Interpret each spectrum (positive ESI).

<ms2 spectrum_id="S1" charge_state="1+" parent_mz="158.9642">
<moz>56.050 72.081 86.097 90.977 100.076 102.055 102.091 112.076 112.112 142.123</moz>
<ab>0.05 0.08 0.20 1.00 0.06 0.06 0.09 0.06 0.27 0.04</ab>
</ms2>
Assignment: Unknown. Elutes at 8.0 min.

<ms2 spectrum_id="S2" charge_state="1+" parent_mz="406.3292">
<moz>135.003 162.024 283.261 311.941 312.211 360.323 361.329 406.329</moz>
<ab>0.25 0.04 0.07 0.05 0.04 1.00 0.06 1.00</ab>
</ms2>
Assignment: Best ion formula, uncertain: C23H45NNaO3+. This scan alone may not settle the call. Elutes at 8.2 min.
Peak assignments: m/z 406.329 C23H45NNaO3+ precursor; m/z 360.323 C22H43NNaO+ loss of CH2O2
Chance of each structure for C23H45NO3 [M+Na]+: 11-(dodecanoylamino)undecanoic acid, CCCCCCCCCCCC(=O)NCCCCCCCCCCC(=O)O: 0.12; not listed: 0.88

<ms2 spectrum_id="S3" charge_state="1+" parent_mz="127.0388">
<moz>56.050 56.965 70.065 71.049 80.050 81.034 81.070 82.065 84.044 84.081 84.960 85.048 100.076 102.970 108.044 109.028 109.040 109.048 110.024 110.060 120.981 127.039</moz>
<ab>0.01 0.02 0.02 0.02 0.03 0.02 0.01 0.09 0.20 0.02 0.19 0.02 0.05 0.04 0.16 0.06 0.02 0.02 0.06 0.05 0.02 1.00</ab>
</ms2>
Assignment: The ion is C6H7O3+. Elutes at 8.1 min.

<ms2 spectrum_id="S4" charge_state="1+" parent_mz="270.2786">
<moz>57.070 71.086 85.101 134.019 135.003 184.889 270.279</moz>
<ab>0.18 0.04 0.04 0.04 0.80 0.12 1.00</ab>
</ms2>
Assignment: Best ion formula, uncertain: C17H36NO+. Elutes at 8.1 min.

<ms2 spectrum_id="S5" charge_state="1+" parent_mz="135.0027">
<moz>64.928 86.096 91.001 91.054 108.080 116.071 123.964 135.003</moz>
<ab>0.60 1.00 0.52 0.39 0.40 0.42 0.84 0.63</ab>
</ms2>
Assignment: Likely inorganic or metal-containing ion. This scan alone may not settle the call. Elutes at 8.2 min.

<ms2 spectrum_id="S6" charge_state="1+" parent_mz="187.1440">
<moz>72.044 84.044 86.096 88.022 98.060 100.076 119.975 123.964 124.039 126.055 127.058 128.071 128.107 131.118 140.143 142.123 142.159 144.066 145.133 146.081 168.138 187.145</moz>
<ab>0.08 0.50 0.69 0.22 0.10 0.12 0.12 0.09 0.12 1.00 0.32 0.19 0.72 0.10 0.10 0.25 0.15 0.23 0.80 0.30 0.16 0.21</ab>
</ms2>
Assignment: Ion C9H19N2O2+, likely [M+H]+ of C9H18N2O2; structure open. Elutes at 8.0 min.
Peak assignments: m/z 187.145 C9H19N2O2+ precursor; m/z 145.133 C7H17N2O+ loss of C2H2O; m/z 142.123 C8H16NO+ loss of CH3NO; m/z 131.118 C6H15N2O+ loss of C3H4O; m/z 128.107 C7H14NO+ loss of C2H5NO; m/z 128.071 C6H10NO2+ loss of C3H9N; m/z 100.076 C5H10NO+ loss of C4H9NO; m/z 98.060 C5H8NO+ loss of C4H11NO; m/z 86.096 C5H12N+ loss of C4H7NO2; m/z 84.044 C4H6NO+ loss of C5H13NO; m/z 72.044 C3H6NO+ loss of C6H13NO
Chance of each structure for C9H18N2O2 [M+H]+: N-(5-acetamidopentyl)acetamide, CC(=O)NCCCCCNC(C)=O: 0.23; not listed: 0.77

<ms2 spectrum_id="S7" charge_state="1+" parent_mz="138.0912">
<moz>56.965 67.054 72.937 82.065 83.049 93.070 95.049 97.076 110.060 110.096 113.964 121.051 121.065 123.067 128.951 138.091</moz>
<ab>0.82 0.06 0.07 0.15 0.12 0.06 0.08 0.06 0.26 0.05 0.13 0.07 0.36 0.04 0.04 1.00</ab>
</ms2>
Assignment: The ion is C8H12NO+. Elutes at 8.1 min.

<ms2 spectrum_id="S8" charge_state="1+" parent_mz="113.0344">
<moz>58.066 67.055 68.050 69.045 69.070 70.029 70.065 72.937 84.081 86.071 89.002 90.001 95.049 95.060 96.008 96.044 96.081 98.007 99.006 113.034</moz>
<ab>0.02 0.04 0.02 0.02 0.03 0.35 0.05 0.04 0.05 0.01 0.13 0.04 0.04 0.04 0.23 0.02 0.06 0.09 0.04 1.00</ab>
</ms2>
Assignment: Tentatively Uracil, O=c1cc[nH]c(=O)[nH]1 (C4H4N2O2, [M+H]+). Elutes at 8.2 min.

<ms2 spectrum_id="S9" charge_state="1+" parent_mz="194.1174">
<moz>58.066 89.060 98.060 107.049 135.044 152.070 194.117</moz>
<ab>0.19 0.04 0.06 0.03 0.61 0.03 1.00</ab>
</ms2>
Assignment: Tentatively (4-carboxyphenyl)methyl-trimethylazanium, C[N+](C)(C)Cc1ccc(C(=O)O)cc1 (C11H16NO2, [M]+). Elutes at 8.2 min.
Peak assignments: m/z 194.117 C11H16NO2+ precursor; m/z 152.070 C8H10NO2+ loss of C3H6; m/z 135.044 C8H7O2+ loss of C3H9N; m/z 107.049 C7H7O+ loss of C4H9NO; m/z 98.060 C5H8NO+ loss of C6H8O; m/z 58.066 C3H8N+ loss of C8H8O2
Chance of each structure for C11H16NO2 [M]+: (4-carboxyphenyl)methyl-trimethylazanium, C[N+](C)(C)Cc1ccc(C(=O)O)cc1: 0.56; (3-carboxyphenyl)methyl-trimethylazanium, C[N+](C)(C)Cc1cccc(C(=O)O)c1: 0.06; not listed: 0.38

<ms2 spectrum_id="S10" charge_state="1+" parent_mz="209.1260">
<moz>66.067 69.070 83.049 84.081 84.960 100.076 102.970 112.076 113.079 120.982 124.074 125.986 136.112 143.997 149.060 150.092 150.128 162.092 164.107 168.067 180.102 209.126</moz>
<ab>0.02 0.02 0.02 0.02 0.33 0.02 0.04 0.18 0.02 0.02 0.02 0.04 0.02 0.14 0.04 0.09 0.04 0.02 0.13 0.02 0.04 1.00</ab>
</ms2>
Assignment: The ion is C9H18N2NaO2+. This ion alone may not settle the call. Elutes at 8.2 min.

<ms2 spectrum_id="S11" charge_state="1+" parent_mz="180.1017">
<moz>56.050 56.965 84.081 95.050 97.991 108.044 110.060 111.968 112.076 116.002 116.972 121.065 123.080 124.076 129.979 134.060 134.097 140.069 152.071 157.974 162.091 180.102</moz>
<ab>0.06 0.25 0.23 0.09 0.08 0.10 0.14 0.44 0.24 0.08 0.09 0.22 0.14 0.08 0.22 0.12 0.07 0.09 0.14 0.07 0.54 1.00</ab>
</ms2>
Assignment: Ion C10H14NO2+, likely [M+H]+ of C10H13NO2; structure open. Elutes at 8.2 min.
Peak assignments: m/z 180.102 C10H14NO2+ precursor; m/z 162.091 C10H12NO+ loss of H2O; m/z 152.071 C8H10NO2+ loss of C2H4; m/z 134.097 C9H12N+ loss of CH2O2; m/z 134.060 C8H8NO+ loss of C2H6O; m/z 124.076 C7H10NO+ loss of C3H4O; m/z 123.080 C8H11O+ loss of C2H3NO; m/z 121.065 C8H9O+ loss of C2H5NO; m/z 112.076 C6H10NO+ loss of C4H4O; m/z 110.060 C6H8NO+ loss of C4H6O; m/z 108.044 C6H6NO+ loss of C4H8O; m/z 95.050 C6H7O+ loss of C4H7NO; m/z 84.081 C5H10N+ loss of C5H4O2; m/z 56.050 C3H6N+ loss of C7H8O2

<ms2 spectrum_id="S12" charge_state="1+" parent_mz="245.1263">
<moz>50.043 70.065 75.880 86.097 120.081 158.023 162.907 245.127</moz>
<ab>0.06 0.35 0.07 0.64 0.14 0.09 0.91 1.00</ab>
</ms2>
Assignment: Small ions: 120.081 C8H10N+, 86.097 C5H12N+, 70.065 C4H8N+. Often a marker: 120.081 (phenylalanine immonium), 86.097 (leucine or isoleucine immonium), 70.065 (proline immonium); isomers are possible. Elutes at 8.1 min.

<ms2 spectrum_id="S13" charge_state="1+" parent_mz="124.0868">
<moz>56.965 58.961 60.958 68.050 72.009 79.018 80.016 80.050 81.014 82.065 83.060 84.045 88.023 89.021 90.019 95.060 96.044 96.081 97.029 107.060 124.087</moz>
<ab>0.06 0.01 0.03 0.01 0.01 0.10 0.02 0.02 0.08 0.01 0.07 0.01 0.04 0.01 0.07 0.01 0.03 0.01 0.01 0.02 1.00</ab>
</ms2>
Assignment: The ion is C6H10N3+. Elutes at 8.1 min.

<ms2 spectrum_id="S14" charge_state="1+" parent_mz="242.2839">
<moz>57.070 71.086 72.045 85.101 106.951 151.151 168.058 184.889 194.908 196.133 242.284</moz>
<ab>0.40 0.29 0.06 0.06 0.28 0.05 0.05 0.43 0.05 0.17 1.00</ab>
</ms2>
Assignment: The ion is C16H36N+. Elutes at 8.2 min.

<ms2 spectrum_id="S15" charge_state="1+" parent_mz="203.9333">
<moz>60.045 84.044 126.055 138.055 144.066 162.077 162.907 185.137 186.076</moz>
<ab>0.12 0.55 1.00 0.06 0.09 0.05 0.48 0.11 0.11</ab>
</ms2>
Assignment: Not annotated. Elutes at 8.3 min.

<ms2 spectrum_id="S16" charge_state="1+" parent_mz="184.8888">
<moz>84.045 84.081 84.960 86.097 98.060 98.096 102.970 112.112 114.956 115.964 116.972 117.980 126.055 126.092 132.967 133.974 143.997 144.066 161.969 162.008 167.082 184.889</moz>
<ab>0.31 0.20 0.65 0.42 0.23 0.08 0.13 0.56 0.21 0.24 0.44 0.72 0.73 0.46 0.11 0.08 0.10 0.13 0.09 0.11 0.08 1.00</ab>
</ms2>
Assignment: Unassigned. Elutes at 8.0 min.

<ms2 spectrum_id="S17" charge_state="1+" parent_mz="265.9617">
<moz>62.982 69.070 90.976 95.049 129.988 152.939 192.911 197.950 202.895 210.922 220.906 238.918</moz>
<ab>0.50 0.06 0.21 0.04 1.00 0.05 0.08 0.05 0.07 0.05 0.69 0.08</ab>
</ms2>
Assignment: Likely inorganic or metal-containing ion. Elutes at 8.2 min.

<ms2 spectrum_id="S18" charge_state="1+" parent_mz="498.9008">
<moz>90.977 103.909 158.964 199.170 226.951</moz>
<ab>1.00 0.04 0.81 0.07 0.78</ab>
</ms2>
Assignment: Likely salt cluster ion: C7H3O10F6Na6+. Elutes at 8.1 min.

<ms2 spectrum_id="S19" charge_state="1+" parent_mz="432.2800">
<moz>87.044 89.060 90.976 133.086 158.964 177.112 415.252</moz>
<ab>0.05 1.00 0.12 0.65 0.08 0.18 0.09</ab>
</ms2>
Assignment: [M+NH4]+ of C18H38O10, probably Nonaethylene glycol, OCCOCCOCCOCCOCCOCCOCCOCCOCCO. Elutes at 8.1 min.
Peak assignments: m/z 415.252 C18H39O10+ loss of NH3; m/z 177.112 C8H17O4+ from *CCOCCOCCOCCO; m/z 133.086 C6H13O3+ from *CCOCCOCCO; m/z 89.060 C4H9O2+ from *CCOCCO; m/z 87.044 C4H7O2+
Chance of each structure for C18H38O10 [M+NH4]+: Nonaethylene glycol, OCCOCCOCCOCCOCCOCCOCCOCCOCCO: 0.87; not listed: 0.13

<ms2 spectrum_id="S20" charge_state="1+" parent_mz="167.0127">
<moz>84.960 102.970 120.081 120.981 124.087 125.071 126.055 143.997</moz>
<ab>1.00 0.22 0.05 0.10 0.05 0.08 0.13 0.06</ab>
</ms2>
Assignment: Likely calcium adduct ion: CaC5H7N2O2+. Elutes at 8.2 min.

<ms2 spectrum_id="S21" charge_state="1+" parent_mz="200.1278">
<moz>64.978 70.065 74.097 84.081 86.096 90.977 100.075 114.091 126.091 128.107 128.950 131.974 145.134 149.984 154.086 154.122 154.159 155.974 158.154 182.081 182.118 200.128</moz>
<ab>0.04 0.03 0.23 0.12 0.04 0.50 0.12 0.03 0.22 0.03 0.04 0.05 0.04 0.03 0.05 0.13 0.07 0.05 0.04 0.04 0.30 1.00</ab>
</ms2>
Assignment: Best ion formula, uncertain: C10H18NO3+. Elutes at 8.1 min.
Peak assignments: m/z 200.128 C10H18NO3+ precursor; m/z 182.118 C10H16NO2+ loss of H2O; m/z 154.122 C9H16NO+ loss of CH2O2; m/z 154.086 C8H12NO2+ loss of C2H6O; m/z 128.107 C7H14NO+ loss of C3H4O2; m/z 126.091 C7H12NO+ loss of C3H6O2; m/z 114.091 C6H12NO+ loss of C4H6O2; m/z 100.075 C5H10NO+ loss of C5H8O2; m/z 86.096 C5H12N+ loss of C5H6O3; m/z 84.081 C5H10N+ loss of C5H8O3; m/z 74.097 C4H12N+ loss of C6H6O3; m/z 70.065 C4H8N+ loss of C6H10O3

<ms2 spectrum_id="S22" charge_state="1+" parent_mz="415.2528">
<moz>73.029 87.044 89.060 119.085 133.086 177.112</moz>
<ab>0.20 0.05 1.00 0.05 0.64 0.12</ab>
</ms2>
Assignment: Tentatively Nonaethylene glycol, OCCOCCOCCOCCOCCOCCOCCOCCOCCO (C18H38O10, [M+H]+). Elutes at 8.1 min.
Peak assignments: m/z 177.112 C8H17O4+; m/z 133.086 C6H13O3+; m/z 119.085 C9H11+; m/z 89.060 C4H9O2+; m/z 87.044 C4H7O2+; m/z 73.029 C3H5O2+
Chance of each structure for C18H38O10 [M+H]+: Nonaethylene glycol, OCCOCCOCCOCCOCCOCCOCCOCCOCCO: 0.54; not listed: 0.46

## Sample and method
Instrument: Q Exactive
Study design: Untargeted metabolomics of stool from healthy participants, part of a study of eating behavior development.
Run type: blank
Method: C18 RP-UHPLC, Q Exactive, positive mode
Dataset: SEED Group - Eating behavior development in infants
Tags: Metabolomics
